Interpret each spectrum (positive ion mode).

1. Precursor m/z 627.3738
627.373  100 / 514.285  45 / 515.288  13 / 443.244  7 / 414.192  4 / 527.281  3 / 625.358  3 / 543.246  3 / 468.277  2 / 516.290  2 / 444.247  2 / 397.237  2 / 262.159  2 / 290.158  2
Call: No annotation. Retention 4.6 min.

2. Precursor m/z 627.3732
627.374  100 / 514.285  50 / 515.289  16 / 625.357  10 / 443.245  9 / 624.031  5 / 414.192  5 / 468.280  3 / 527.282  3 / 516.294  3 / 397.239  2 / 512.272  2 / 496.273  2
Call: No annotation. Retention 4.6 min.

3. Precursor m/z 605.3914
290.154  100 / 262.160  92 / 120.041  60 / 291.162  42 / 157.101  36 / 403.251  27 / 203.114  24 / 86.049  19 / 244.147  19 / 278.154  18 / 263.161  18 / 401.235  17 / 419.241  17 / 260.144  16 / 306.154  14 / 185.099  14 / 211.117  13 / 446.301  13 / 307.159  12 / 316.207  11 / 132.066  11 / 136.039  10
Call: Fragments with one fitting formula: 157.101 C12H13+, 132.066 C5H10NO3+. Retention 4.6 min.

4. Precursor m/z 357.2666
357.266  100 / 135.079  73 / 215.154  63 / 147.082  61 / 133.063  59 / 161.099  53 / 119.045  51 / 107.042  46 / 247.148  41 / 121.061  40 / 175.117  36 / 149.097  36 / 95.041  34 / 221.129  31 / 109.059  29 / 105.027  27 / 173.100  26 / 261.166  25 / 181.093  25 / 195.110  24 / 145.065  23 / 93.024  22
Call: Fragments with one fitting formula: 149.097 C10H13O+. Ranked ion formulas (unconfirmed): C21H33N4O+ 0.08. Retention 4.7 min.

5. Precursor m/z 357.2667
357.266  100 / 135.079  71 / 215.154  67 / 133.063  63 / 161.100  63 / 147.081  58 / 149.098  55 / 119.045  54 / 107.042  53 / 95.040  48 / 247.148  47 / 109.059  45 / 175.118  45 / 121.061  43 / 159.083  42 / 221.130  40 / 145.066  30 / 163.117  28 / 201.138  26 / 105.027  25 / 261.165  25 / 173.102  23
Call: No confident match or formula. Retention 4.8 min.

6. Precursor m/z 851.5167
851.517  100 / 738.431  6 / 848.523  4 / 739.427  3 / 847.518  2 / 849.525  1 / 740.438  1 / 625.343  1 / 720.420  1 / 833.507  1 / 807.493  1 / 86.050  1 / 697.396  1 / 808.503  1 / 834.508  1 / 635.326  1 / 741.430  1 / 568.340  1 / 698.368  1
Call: Neutral losses: H2O to 833.507, HNCO to 808.503. Retention 4.8 min.

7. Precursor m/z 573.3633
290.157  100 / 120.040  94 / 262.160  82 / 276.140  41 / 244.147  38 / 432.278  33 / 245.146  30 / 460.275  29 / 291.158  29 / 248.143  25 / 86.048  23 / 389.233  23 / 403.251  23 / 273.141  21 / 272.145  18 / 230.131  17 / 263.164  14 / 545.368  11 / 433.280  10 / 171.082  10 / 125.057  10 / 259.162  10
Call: Neutral losses: CO to 545.368. Retention 4.9 min.

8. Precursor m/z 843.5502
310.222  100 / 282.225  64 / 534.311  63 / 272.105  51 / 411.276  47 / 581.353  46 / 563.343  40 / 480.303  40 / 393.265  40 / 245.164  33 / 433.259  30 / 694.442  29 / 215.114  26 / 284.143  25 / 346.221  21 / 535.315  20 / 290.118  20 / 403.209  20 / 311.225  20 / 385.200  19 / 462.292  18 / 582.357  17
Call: No confident match or formula. Retention 4.9 min.

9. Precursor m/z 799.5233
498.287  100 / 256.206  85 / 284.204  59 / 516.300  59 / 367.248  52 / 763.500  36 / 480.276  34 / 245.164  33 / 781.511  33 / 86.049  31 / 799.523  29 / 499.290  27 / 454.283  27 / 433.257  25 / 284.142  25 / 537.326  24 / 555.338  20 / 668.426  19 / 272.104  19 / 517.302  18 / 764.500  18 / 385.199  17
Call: Neutral losses: H2O to 781.511, 2 H2O to 763.500. Retention 5.1 min.

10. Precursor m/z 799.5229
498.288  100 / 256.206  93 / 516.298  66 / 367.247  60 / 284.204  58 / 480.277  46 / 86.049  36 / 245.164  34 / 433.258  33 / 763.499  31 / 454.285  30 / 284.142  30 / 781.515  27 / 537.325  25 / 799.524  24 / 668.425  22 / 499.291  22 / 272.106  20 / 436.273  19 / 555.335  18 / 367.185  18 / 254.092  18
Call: Neutral losses: H2O to 781.515, 2 H2O to 763.499. Retention 5.2 min.

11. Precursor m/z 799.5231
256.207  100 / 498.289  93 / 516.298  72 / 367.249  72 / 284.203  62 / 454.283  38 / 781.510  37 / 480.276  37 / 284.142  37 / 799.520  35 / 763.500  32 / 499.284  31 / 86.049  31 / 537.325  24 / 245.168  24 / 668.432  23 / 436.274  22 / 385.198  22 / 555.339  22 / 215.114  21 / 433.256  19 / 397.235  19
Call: Neutral losses: H2O to 781.510, 2 H2O to 763.500. Retention 5.2 min.

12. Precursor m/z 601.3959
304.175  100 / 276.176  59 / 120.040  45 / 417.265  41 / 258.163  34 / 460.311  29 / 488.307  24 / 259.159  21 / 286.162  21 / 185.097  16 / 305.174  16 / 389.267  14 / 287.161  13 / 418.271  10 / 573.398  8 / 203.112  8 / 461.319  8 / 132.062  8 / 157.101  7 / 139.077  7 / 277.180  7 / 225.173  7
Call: Fragments with one fitting formula: 157.101 C12H13+, 139.077 C8H11O2+. Retention 5.3 min.

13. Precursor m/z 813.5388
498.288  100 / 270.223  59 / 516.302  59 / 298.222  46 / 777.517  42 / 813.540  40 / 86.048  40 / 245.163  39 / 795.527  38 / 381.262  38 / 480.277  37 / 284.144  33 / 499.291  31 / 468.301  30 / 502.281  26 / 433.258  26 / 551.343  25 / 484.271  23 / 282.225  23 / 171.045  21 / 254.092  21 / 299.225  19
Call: Neutral losses: H2O to 795.527, 2 H2O to 777.517. Retention 5.3 min.

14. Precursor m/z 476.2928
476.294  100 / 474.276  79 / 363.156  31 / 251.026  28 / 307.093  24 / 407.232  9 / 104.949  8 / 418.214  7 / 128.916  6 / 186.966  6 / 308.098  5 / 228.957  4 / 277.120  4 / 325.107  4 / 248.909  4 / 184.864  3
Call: Ranked ion formulas (unconfirmed): C29H38N3O3+ 0.08. Retention 5.9 min.

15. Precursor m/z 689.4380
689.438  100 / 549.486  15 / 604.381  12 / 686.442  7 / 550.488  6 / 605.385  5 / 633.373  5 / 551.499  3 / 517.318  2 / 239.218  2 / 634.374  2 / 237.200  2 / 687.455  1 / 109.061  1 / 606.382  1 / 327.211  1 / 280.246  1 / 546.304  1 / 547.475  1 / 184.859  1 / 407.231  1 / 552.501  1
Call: Best ion formula, uncertain: C34H57N8O7+. This spectrum alone may not be enough to confirm it. Retention 6.3 min.

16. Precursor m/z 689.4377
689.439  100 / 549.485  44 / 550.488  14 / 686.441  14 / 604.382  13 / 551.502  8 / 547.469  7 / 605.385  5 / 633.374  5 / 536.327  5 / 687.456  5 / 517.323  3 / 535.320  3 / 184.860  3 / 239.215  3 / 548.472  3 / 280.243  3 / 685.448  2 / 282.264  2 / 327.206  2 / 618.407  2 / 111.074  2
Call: Best ion formula, uncertain: C34H57N8O7+. This spectrum alone may not be enough to confirm it. Retention 6.3 min.

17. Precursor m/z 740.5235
163.976  100 / 120.927  46 / 194.976  41 / 577.521  39 / 740.524  39 <C39H76NNaO8P+ (precursor)> / 599.502  32 <C37H68NaO4+> / 697.484  29 <C37H71NaO8P+ loss of C2H5N> / 597.484  23 / 578.520  22 / 600.503  22 <C38H66NO4+> / 738.505  17 / 698.480  16 / 575.497  14 / 549.489  13 / 695.463  11 <C37H69NaO8P+ loss of C2H7N> / 598.492  10 / 603.537  9 / 576.508  9 / 407.230  8 / 415.218  8 / 374.218  6 / 579.528  6
Call: Best ion formula, uncertain: C39H76NNaO8P+. Class: Glycerophospholipids. Estimated probability 0.80. Retention 6.5 min.

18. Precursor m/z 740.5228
163.976  100 / 120.926  41 / 577.519  41 / 599.500  39 <C37H68NaO4+> / 740.524  39 / 194.975  31 / 697.482  28 <C37H71NaO8P+ loss of C2H5N> / 578.524  21 / 597.484  17 / 600.502  17 / 738.517  15 / 549.484  14 / 575.499  13 / 603.532  13 <C37H72NaO4+> / 695.459  12 <C37H69NaO8P+ loss of C2H7N> / 698.480  11 / 415.217  9 / 265.230  8 / 407.230  8 / 598.489  8 / 441.236  8 <C21H39NaO6P+> / 576.513  6
Call: Best ion formula, uncertain: C39H76NNaO8P+. Class: Glycerophospholipids. Estimated probability 0.80. Retention 6.5 min.

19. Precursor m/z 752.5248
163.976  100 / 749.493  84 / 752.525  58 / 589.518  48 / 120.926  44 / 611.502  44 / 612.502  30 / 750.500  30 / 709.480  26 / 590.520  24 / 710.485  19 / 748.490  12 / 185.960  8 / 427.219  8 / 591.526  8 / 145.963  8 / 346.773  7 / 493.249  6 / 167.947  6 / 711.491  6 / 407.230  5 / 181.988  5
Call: Best ion formula, uncertain: C40H76NNaO8P+. Retention 6.5 min.

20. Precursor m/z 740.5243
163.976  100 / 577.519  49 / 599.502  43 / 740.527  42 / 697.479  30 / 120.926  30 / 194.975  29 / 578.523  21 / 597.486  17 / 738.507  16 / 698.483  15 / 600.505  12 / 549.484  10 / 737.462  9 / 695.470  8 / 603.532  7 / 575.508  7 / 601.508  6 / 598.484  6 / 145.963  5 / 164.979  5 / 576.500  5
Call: Best ion formula, uncertain: C39H76NNaO8P+. Retention 6.5 min.

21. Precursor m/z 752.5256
163.975  100 <C3H3NO5P+> / 749.497  94 / 752.527  75 <C40H76NNaO8P+ (precursor)> / 589.519  69 / 611.502  56 / 709.481  39 <C38H71NaO8P+ loss of C2H5N> / 120.927  39 / 612.505  29 <C34H72NNaO4P+> / 750.501  26 / 590.528  25 / 710.487  23 / 167.950  18 / 748.493  13 / 750.453  11 / 427.217  9 / 493.244  9 / 711.479  8 / 519.260  8 / 428.214  6 <C19H36NNaO6P+> / 613.506  6 / 95.043  6 / 185.961  5
Call: Best ion formula, uncertain: C40H76NNaO8P+. Retention 6.5 min.

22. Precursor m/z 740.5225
163.976  100 / 120.926  55 / 577.517  53 / 599.501  49 <C37H68NaO4+> / 697.480  41 <C37H71NaO8P+ loss of C2H5N> / 740.525  33 <C39H76NNaO8P+ (precursor)> / 194.975  33 / 737.471  24 / 600.505  22 / 578.521  18 / 698.484  16 / 597.485  16 / 738.507  15 / 695.464  13 <C37H69NaO8P+ loss of C2H7N> / 549.483  11 / 575.506  9 <C37H67O4+> / 598.491  8 / 145.962  8 <CH2NNaO4P+> / 415.214  8 / 109.058  7 / 181.989  7 / 603.529  7
Call: Best ion formula, uncertain: C39H76NNaO8P+. Class: Glycerophospholipids. Estimated probability 0.80. Retention 6.5 min.

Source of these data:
Organism: Photobacterium galatheae
Instrument: impact HD
Extract: methanol
Strain: DSM 100496
Setting: growth temperature 28 C
Medium: DSMZ medium 514
Title: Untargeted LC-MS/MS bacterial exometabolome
